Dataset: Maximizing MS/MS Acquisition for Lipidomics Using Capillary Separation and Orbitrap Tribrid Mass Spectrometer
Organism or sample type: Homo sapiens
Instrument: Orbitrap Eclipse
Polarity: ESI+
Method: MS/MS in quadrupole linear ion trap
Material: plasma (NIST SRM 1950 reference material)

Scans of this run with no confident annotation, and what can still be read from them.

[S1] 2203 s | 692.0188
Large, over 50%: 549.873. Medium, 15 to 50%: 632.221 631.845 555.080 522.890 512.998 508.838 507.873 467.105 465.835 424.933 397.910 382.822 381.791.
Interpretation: Reads as inorganic or metal-containing ion.

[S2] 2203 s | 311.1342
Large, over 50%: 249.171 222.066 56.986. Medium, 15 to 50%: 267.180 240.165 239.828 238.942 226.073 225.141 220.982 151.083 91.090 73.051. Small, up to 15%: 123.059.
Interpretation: Reads as siloxane background ion. A better scan would help confirm this.

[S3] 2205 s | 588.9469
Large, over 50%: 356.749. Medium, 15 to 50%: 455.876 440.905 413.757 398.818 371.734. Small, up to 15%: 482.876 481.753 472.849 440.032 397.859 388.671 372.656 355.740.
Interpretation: Reads as inorganic or metal-containing ion.

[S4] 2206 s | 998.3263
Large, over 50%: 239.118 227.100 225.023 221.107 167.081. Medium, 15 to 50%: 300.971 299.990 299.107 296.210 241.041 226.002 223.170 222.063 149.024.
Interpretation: Reads as siloxane background ion. A better scan would help confirm this.

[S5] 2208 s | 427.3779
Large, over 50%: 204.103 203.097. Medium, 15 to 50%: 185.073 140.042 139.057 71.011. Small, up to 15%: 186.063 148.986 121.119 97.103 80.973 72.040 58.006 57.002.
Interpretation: Composition C26H51O4+; not identified further. A better scan would help confirm this. Much of the strong signal is not assigned to this ion.

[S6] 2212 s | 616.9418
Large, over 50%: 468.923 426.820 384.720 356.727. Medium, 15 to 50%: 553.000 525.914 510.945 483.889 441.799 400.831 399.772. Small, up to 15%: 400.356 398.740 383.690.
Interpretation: Reads as inorganic or metal-containing ion.

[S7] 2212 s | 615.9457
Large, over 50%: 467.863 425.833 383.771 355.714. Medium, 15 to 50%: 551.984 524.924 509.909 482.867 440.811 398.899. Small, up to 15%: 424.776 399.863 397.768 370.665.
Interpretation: Reads as inorganic or metal-containing ion.

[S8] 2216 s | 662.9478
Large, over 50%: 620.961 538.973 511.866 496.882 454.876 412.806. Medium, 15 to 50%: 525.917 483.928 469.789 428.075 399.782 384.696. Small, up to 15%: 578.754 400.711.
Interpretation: Reads as inorganic or metal-containing ion.

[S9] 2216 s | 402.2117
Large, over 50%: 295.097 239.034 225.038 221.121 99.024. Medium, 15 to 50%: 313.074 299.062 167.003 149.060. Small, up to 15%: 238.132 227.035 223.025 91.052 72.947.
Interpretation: Reads as siloxane background ion. A better scan would help confirm this.

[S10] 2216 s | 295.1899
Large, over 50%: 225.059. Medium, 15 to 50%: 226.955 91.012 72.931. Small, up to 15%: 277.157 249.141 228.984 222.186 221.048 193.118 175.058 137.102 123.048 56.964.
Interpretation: Reads as siloxane background ion. A better scan would help confirm this.

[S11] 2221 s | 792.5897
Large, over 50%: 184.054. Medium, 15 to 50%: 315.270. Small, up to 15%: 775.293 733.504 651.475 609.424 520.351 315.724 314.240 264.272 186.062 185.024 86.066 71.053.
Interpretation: Best ion formula, uncertain: C46H83NO7P+. A better scan would help confirm this. Much of the strong signal is not assigned to this ion.

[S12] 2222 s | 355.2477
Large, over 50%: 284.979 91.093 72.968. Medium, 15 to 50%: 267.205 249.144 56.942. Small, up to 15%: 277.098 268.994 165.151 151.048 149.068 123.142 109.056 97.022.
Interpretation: Reads as siloxane background ion. A better scan would help confirm this.

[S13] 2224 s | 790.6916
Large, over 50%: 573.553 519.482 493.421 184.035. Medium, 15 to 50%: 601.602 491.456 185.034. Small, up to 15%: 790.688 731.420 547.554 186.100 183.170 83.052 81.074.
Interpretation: Best ion formula, uncertain: C49H92NO6+.

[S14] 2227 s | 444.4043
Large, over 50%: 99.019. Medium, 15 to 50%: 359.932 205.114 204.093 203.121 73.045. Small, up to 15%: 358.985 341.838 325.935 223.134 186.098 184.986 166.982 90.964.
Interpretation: Best ion formula, uncertain: C26H54NO4+. Much of the strong signal is not assigned to this ion.

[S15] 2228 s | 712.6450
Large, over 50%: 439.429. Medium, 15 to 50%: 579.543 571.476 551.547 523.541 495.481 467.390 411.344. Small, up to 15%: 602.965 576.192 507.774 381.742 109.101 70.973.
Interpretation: Best ion formula, uncertain: C43H86NO6+.

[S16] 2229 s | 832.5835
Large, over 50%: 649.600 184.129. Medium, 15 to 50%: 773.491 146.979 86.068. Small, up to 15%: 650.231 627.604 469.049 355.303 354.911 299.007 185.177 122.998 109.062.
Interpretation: Composition C46H84NNaO8P+; not identified further. A better scan would help confirm this.

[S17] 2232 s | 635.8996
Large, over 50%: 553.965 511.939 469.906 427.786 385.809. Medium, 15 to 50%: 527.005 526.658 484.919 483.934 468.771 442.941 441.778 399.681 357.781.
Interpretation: Reads as inorganic or metal-containing ion.

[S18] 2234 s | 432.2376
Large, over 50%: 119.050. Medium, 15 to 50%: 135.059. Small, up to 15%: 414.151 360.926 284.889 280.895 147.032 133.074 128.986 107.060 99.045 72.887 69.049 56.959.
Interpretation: Best ion formula, uncertain: C24H34NO6+. A better scan would help confirm this.

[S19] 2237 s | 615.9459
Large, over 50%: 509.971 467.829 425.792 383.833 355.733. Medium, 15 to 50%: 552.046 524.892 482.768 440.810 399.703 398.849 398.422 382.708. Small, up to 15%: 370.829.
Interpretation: Reads as inorganic or metal-containing ion.

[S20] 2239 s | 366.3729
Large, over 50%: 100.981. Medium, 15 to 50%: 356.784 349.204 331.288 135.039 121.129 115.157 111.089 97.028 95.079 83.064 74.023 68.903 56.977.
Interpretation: Unknown.

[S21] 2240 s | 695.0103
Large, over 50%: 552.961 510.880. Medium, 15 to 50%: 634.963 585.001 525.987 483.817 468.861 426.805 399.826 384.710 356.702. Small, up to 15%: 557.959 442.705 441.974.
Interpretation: Reads as inorganic or metal-containing ion.

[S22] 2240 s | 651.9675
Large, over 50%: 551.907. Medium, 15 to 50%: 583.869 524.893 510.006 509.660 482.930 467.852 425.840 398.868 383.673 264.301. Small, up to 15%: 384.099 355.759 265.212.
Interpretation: Reads as inorganic or metal-containing ion.

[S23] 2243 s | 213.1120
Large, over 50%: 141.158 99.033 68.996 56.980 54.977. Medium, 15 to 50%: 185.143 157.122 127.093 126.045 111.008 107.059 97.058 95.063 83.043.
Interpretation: Best ion formula, uncertain: C11H17O4+.

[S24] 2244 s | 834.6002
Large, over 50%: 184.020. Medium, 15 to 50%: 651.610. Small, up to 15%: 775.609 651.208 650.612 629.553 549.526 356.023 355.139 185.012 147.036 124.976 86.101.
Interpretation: Best ion formula, uncertain: C48H85NO8P+. A better scan would help confirm this.

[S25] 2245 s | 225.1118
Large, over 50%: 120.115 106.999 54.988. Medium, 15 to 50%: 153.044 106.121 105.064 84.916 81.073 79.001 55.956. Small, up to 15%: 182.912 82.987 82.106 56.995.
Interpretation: Composition C12H17O4+; not identified further. A better scan would help confirm this. Much of the strong signal is not assigned to this ion.

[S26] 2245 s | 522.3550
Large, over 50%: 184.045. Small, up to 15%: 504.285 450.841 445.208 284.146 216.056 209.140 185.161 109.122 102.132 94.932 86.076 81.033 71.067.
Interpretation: Best ion formula, uncertain: C26H53NO7P+.

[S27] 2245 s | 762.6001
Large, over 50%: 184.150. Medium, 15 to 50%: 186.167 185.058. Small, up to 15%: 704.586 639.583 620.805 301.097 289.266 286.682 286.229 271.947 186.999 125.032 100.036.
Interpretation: Likely formula C42H85NO8P ([M]+, ion C42H85NO8P+). Much of the strong signal is not assigned to this ion.

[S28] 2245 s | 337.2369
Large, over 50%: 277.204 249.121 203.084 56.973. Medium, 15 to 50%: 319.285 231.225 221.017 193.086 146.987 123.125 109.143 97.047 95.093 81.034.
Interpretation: Best ion formula, uncertain: C20H33O4+. Much of the strong signal is not assigned to this ion.

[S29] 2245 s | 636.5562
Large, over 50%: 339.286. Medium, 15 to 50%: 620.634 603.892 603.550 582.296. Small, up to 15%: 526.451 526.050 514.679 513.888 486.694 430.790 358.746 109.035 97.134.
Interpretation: Best ion formula, uncertain: C39H74NO5+.
